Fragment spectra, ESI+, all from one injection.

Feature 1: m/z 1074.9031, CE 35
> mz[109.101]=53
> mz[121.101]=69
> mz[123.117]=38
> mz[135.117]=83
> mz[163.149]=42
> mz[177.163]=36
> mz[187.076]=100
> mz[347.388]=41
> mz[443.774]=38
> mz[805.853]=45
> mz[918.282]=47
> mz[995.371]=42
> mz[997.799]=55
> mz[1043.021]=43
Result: By mass alone: 163.149 C12H19+, 135.117 C10H15+, 123.117 C9H15+, 121.101 C9H13+, 109.101 C8H13+. Elutes at 883 s.

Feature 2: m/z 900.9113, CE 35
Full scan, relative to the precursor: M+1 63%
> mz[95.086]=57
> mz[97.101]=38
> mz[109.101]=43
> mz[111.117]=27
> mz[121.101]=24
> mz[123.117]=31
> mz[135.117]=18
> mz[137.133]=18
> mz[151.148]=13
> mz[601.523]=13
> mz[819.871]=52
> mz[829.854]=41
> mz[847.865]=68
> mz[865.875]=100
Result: Ion formula probably C60H118NO3+. (p = 0.70). Elutes at 885 s.
Peak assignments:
  95.086 C7H11+
  97.101 C7H13+
  109.101 C8H13+
  111.117 C8H15+
  121.101 C9H13+
  123.117 C9H15+
  135.117 C10H15+
  137.133 C10H17+
  151.148 C11H19+
  819.871 C59H111+ (loss of CH7NO3)
  829.854 C60H109+ (loss of H9NO3)
  847.865 C60H111O+ (loss of 2 H2O + NH3)
  865.875 C60H113O2+ (loss of H2O + NH3)

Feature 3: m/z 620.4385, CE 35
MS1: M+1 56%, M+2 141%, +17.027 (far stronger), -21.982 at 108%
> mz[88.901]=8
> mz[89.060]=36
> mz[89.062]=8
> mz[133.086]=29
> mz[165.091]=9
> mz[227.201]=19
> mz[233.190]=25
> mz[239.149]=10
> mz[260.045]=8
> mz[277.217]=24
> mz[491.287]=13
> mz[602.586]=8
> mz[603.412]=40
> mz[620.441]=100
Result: Mass differences fit NH3 to 603.412. By mass alone: 165.091 C10H13O2+, 89.060 C4H9O2+. Elutes at 884 s.

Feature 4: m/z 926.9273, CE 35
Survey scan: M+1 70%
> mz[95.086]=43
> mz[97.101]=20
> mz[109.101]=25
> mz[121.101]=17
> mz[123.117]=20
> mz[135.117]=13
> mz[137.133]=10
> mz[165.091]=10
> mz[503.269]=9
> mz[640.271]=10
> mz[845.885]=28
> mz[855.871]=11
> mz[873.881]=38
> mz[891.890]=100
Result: Ion formula probably C62H120NO3+. (p = 0.61). Elutes at 884 s.
Peak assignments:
  95.086 C7H11+
  97.101 C7H13+
  109.101 C8H13+
  121.101 C9H13+
  123.117 C9H15+
  135.117 C10H15+
  137.133 C10H17+
  165.091 C10H13O2+
  845.885 C61H113+ (loss of CH7NO3)
  855.871 C62H111+ (loss of H9NO3)
  873.881 C62H113O+ (loss of 2 H2O + NH3)
  891.890 C62H115O2+ (loss of H2O + NH3)

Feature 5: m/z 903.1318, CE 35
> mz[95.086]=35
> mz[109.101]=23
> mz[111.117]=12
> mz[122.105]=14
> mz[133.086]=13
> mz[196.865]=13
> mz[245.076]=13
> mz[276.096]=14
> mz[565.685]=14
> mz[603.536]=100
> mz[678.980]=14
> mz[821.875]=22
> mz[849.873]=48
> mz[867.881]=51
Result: By mass alone: 111.117 C8H15+, 109.101 C8H13+, 95.086 C7H11+. Elutes at 885 s.

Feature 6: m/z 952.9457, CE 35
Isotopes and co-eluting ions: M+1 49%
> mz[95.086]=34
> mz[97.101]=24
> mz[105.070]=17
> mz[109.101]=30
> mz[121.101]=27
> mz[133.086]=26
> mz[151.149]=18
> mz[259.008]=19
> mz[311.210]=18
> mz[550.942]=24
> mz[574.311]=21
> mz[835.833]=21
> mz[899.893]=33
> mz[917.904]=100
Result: By mass alone: 151.149 C11H19+, 121.101 C9H13+, 109.101 C8H13+, 105.070 C8H9+, 97.101 C7H13+, 95.086 C7H11+. Elutes at 884 s.

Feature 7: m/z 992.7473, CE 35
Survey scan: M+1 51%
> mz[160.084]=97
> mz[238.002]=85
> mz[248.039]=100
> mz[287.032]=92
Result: Ion formula C50H106NO17+; adduct and structure open. A better scan would help confirm this. Elutes at 884 s.

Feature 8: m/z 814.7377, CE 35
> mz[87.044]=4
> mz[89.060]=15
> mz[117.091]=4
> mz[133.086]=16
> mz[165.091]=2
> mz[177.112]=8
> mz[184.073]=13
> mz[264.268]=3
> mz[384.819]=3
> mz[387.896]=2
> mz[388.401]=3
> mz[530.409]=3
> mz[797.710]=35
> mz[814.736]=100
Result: Mass differences fit NH3 to 797.710. By mass alone: 117.091 C6H13O2+, 89.060 C4H9O2+, 87.044 C4H7O2+. The spectrum may be mixed. Elutes at 882 s.

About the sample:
Organism or sample type: Homo sapiens
Acquired on: Obitrap ID-X Tribrid
Method: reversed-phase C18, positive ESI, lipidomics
Material: tibial bone
Time: 219 days post-mortem
Decomposition stage: Skeletonised
Clinical group: deceased body donor
Dataset: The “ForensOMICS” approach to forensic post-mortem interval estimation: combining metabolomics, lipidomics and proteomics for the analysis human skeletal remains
